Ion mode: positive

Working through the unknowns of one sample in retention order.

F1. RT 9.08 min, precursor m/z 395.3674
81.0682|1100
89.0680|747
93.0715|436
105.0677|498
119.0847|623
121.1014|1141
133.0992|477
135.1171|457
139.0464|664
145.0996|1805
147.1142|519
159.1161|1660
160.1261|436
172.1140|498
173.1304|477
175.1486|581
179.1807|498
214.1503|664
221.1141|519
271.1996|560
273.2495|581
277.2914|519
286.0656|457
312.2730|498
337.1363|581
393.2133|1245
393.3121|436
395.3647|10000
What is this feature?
Composition C29H47+; not identified further. A better scan would help confirm this.

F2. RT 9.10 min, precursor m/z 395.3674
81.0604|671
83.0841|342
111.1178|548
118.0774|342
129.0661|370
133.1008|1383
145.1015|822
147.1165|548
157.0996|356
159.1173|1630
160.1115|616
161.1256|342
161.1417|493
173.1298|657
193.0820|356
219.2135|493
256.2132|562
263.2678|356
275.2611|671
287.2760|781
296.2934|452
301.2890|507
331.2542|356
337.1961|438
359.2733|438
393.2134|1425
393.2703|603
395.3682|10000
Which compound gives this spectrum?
Tentative composition C29H47+.

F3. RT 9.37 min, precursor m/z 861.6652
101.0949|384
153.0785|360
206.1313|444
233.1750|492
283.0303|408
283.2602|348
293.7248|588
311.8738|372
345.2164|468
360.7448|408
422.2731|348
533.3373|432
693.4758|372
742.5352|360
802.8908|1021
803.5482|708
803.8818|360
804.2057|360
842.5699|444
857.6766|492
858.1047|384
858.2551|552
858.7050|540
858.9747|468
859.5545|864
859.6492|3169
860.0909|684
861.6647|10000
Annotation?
Tentative composition C48H93O12+.

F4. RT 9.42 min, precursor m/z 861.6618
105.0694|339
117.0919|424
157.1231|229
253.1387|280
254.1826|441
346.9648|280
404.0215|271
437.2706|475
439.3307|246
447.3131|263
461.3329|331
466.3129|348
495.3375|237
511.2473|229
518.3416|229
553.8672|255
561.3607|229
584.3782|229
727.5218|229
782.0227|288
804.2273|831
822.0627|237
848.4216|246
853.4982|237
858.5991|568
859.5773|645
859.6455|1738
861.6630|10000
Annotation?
Low-mass fragments fit 105.0694 C8H9+. No confident formula. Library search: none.

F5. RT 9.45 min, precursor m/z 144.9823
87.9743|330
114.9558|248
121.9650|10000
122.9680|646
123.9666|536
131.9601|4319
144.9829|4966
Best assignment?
Likely inorganic or metal-containing ion.

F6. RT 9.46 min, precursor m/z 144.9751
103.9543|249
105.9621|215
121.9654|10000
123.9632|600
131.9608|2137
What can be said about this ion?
Likely inorganic or metal-containing ion. A better scan would help confirm this.

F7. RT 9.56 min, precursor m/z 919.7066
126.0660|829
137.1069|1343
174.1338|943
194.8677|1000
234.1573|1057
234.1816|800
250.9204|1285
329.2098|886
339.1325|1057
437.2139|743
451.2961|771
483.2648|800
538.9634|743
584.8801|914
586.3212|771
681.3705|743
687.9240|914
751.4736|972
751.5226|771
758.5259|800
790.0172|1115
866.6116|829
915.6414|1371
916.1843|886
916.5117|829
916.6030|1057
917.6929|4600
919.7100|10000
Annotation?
Low-mass fragments fit 174.1338 C6H16N5O+, 137.1069 C8H13N2+, 126.0660 C5H8N3O+. No confident formula. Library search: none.

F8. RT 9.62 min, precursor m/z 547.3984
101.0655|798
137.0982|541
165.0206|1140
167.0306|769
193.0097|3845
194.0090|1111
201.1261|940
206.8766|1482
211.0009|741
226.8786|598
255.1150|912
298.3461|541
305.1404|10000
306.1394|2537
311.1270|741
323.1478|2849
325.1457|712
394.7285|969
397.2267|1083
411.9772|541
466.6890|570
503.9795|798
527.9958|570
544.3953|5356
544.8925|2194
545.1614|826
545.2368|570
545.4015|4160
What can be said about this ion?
Likely formula C33H54O6 ([M+H]+, ion C33H55O6+). Much of the strong signal is not assigned to this ion.
